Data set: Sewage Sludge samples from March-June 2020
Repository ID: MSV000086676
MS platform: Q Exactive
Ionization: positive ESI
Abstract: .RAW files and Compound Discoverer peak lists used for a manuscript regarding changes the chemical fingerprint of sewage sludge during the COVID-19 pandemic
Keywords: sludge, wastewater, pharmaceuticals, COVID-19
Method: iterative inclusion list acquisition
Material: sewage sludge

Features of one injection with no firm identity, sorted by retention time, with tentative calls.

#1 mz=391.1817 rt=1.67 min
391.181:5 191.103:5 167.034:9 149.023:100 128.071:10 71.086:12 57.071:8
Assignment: Low-mass fragments fit 149.023 C8H5O3+, 128.071 C6H10NO2+. Commonly read as 149.023 (phthalate), though other structures fit. Formula: undetermined. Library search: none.

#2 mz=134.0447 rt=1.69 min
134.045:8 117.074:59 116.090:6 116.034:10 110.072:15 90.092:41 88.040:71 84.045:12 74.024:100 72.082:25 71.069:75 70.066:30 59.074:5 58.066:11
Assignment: [M+H]+ of C4H7NO4; probably Aspartic acid, NC(CC(=O)O)C(=O)O or a near isomer.

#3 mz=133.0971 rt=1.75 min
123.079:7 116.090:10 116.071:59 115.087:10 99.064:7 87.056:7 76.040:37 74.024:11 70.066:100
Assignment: Likely Ornithine, NCCCC(N)C(=O)O (C5H12N2O2, [M+H]+). Likely class: Carboxylic acids and derivatives. Confidence 0.79.
Possible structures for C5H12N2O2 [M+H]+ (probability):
  Ornithine, NCCCC(N)C(=O)O, p=79%
  other, p=21%
Fragment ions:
  116.071 = C5H10NO2+ (NH3 lost)
  115.087 = C5H11N2O+ (H2O lost)
  87.056 = C3H7N2O+ (C2H6O lost)
  76.040 = C2H6NO2+ (C3H7N lost)
  74.024 = C2H4NO2+ (C3H9N lost)
  70.066 = C4H8N+ (CH5NO2 lost)

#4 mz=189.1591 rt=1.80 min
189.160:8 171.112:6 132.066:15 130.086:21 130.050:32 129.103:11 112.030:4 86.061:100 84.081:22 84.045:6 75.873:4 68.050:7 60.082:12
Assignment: Ion formula probably C9H21N2O2+. Likely class: Carboxylic acids and derivatives. This scan alone may not settle the call. Confidence 0.85.
Fragment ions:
  189.160 = C9H21N2O2+ precursor
  130.086 = C6H12NO2+ (C3H9N lost)
  129.103 = C6H13N2O+ (C3H8O lost)
  86.061 = C4H8NO+ (C5H13NO lost)
  84.081 = C5H10N+ (C4H11NO2 lost)
  84.045 = C4H6NO+ (C5H15NO lost)
  68.050 = C4H6N+ (C5H15NO2 lost)
  60.082 = C3H10N+ (C6H11NO2 lost)

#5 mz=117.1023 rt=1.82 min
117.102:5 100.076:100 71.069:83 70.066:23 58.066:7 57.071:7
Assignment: Tentatively N-monoacetylalkane-alpha,omega-diamine, CC(=O)NCCCN (C5H12N2O, [M+H]+). Likely class: Carboxylic acids and derivatives. Confidence 0.67.
Possible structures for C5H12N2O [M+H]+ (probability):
  N-monoacetylalkane-alpha,omega-diamine, CC(=O)NCCCN, p=67%
  other, p=33%
Fragment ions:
  117.102 = C5H13N2O+ precursor
  100.076 = C5H10NO+ (NH3 lost)
  70.066 = C4H8N+ (CH5NO lost)
  58.066 = C3H8N+ (C2H5NO lost)
  57.071 = C4H9+ (CH4N2O lost)

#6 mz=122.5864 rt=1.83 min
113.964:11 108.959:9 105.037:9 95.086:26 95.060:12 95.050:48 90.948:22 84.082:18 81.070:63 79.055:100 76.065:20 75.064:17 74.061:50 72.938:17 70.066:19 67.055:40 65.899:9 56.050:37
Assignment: Formula: undetermined. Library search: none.

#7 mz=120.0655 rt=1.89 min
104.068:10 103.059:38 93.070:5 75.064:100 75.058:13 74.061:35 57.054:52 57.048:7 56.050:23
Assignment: Ion C4H10NO3+, likely [M+H]+ of C4H9NO3; structure open. Much of the strong signal is not assigned to this ion.

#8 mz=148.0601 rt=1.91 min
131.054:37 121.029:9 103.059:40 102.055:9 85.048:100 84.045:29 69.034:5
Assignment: Composition C5H10NO4+; not identified further. May be an in-source fragment.

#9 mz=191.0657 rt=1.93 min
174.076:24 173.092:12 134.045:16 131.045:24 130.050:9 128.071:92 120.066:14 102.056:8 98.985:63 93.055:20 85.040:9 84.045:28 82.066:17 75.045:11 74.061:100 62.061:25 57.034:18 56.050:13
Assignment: Ion C6H11N2O5+, likely [M+H]+ of C6H10N2O5; structure open. This scan alone may not settle the call. Confidence 0.72.
Fragment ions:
  134.045 = C4H8NO4+ (C2H3NO lost)
  131.045 = C4H7N2O3+ (C2H4O2 lost)
  130.050 = C5H8NO3+ (CH3NO2 lost)
  120.066 = C4H10NO3+ (C2HNO2 lost)
  102.056 = C4H8NO2+ (C2H3NO3 lost)
  93.055 = C3H9O3+ (C3H2N2O2 lost)
  85.040 = C3H5N2O+ (C3H6O4 lost)
  84.045 = C4H6NO+ (C2H5NO4 lost)
  82.066 = C5H8N+ (CH3NO5 lost)
  75.045 = C3H7O2+ (C3H4N2O3 lost)
  74.061 = C3H8NO+ (C3H3NO4 lost)
  62.061 = C2H8NO+ (C4H3NO4 lost)
  57.034 = C3H5O+ (C3H6N2O4 lost)
  56.050 = C3H6N+ (C3H5NO5 lost)

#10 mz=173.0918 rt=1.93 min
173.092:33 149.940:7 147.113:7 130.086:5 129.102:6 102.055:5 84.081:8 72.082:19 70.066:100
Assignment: Ion C7H13N2O3+, likely [M+H]+ of C7H12N2O3; structure open. Confidence 0.85.
Fragment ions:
  173.092 = C7H13N2O3+ precursor
  130.086 = C6H12NO2+ (HNCO lost)
  129.102 = C6H13N2O+ (CO2 lost)
  102.055 = C4H8NO2+ (C3H5NO lost)
  84.081 = C5H10N+ (C2H3NO3 lost)
  72.082 = C4H10N+ (C3H3NO3 lost)
  70.066 = C4H8N+ (C3H5NO3 lost)

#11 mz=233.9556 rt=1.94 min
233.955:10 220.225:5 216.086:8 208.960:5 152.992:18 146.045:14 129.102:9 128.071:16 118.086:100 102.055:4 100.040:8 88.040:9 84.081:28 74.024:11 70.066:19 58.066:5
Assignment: Ion formula probably C3H8NO5S3+. This scan alone may not settle the call. Much of the strong signal is not assigned to this ion.

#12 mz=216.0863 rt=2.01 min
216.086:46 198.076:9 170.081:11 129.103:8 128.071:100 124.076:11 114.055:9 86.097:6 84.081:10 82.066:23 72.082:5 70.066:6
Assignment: Ion C9H14NO5+, likely [M+H]+ of C9H13NO5; structure open. Likely class: Carboxylic acids and derivatives. Confidence 0.88.
Possible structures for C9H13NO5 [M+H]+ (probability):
  O=C(O)C(=O)CC1CCCC(C(=O)O)N1 (in silico), p=14%
  CC(=O)N1C(C(=O)O)CCCC1C(=O)O (in silico), p=6%
  1-acetylpiperidine-2,3-dicarboxylic acid, CC(=O)N1CCCC(C(=O)O)C1C(=O)O, p=5%
  other, p=75%
Fragment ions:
  216.086 = C9H14NO5+ precursor
  198.076 = C9H12NO4+ (H2O lost)
  170.081 = C8H12NO3+ (CH2O2 lost)
  128.071 = C6H10NO2+ (C3H4O3 lost)
  124.076 = C7H10NO+ (C2H4O4 lost)
  114.055 = C5H8NO2+ (C4H6O3 lost)
  86.097 = C5H12N+ (C4H2O5 lost)
  84.081 = C5H10N+ (C4H4O5 lost)
  82.066 = C5H8N+ (C4H6O5 lost)
  72.082 = C4H10N+ (C5H4O5 lost)
  70.066 = C4H8N+ (C5H6O5 lost)

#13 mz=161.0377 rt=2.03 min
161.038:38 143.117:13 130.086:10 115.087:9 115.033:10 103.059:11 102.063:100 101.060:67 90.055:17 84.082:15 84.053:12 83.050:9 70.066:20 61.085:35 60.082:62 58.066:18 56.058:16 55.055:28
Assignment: Precursor loses CH2O2 to 115.033. Low-mass fragments fit 101.060 C5H9O2+, 83.050 C5H7O+. Formula: undetermined. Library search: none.

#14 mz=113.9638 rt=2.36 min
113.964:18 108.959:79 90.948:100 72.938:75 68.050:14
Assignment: Probably not a sample metabolite as such: iron adduct ion, FeC2H4NO+. Confidence 0.97.

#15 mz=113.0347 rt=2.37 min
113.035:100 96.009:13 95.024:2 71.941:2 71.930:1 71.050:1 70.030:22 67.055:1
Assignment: Likely Uracil, O=c1cc[nH]c(=O)[nH]1 (C4H4N2O2, [M+H]+). Likely class: Diazines. Confidence 0.78.
Possible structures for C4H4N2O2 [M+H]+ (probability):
  Uracil, O=c1cc[nH]c(=O)[nH]1, p=78%
  other, p=22%
Fragment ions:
  113.035 = C4H5N2O2+ precursor
  96.009 = C4H2NO2+ (NH3 lost)
  95.024 = C4H3N2O+ (H2O lost)
  70.030 = C3H4NO+ (HNCO lost)

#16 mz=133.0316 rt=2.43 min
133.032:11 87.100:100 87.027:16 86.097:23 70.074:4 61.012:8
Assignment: Precursor loses CH2O2 to 87.027. Formula: undetermined. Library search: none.

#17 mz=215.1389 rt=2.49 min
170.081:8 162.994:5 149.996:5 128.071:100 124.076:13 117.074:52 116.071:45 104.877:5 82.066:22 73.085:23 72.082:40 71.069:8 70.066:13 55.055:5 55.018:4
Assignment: Ion C10H19N2O3+, likely [M+H]+ of C10H18N2O3; structure open. Likely class: Carboxylic acids and derivatives. Confidence 0.83.
Fragment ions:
  170.081 = C8H12NO3+ (C2H7N lost)
  128.071 = C6H10NO2+ (C4H9NO lost)
  124.076 = C7H10NO+ (C3H9NO2 lost)
  116.071 = C5H10NO2+ (C5H9NO lost)
  82.066 = C5H8N+ (C5H11NO3 lost)
  72.082 = C4H10N+ (C6H9NO3 lost)
  70.066 = C4H8N+ (C6H11NO3 lost)
  55.055 = C4H7+ (C6H12N2O3 lost)
  55.018 = C3H3O+ (C7H16N2O2 lost)

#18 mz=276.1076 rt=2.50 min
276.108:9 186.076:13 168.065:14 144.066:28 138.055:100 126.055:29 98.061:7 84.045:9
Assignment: [M+H-H2O]+ of C11H19NO8; probably N-Acetylmuramic Acid, CC(=O)NC1C(O)OC(CO)C(O)C1OC(C)C(=O)O or a near isomer. Likely class: Organooxygen compounds. Confidence 0.82.
Possible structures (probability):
  N-Acetylmuramic Acid, CC(=O)NC1C(O)OC(CO)C(O)C1OC(C)C(=O)O as [M+H-H2O]+, p=46%
  CC(O)=NC1C2OCC(O2)C(O)C1OC(C)C(=O)O as [M+H]+, p=13%
  other, p=41%
Fragment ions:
  276.108 = C11H18NO7+ precursor
  186.076 = C8H12NO4+ (C3H6O3 lost)
  168.065 = C8H10NO3+ (C3H8O4 lost)
  144.066 = C6H10NO3+ (C5H8O4 lost)
  138.055 = C7H8NO2+ (C4H10O5 lost)
  126.055 = C6H8NO2+ (C5H10O5 lost)
  98.061 = C5H8NO+ (C6H10O6 lost)
  84.045 = C4H6NO+ (C7H12O6 lost)

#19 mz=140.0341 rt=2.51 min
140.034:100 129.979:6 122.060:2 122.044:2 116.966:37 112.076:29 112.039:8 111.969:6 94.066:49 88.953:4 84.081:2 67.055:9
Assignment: Ion formula probably C6H6NO3+. This spectrum alone may not be enough to confirm it.

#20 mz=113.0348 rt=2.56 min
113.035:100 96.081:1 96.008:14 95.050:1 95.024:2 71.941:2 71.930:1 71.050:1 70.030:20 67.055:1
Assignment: Tentatively Uracil, O=c1cc[nH]c(=O)[nH]1 (C4H4N2O2, [M+H]+). Confidence 0.62.
Possible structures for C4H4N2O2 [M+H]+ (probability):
  Uracil, O=c1cc[nH]c(=O)[nH]1, p=62%
  other, p=38%
Fragment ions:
  113.035 = C4H5N2O2+ precursor
  96.008 = C4H2NO2+ (NH3 lost)
  95.024 = C4H3N2O+ (H2O lost)
  70.030 = C3H4NO+ (HNCO lost)

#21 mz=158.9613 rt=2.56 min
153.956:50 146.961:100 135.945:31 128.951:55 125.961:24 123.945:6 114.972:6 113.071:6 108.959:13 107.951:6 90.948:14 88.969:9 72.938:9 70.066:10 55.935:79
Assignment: Likely inorganic or metal-containing ion. Confidence 0.80.

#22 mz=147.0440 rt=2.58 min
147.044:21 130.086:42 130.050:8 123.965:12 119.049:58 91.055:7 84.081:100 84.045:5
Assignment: Precursor loses CO to 119.049. Low-mass fragments fit 91.055 C7H7+, 84.081 C5H10N+. Commonly read as 84.081 (lysine or pipecolate immonium), though other structures fit. Formula: undetermined. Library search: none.

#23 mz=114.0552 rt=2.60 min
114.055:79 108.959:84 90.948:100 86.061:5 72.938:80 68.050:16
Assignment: Ion formula probably C5H8NO2+. This scan alone may not settle the call. Much of the strong signal is not assigned to this ion.

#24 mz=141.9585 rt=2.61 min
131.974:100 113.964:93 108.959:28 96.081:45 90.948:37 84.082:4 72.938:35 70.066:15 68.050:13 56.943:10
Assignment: Likely inorganic or metal-containing ion. Confidence 0.80.

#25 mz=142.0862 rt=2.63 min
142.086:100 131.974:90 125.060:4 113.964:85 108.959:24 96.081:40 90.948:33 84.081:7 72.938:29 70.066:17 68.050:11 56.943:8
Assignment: Ion formula probably C7H12NO2+. Much of the strong signal is not assigned to this ion.
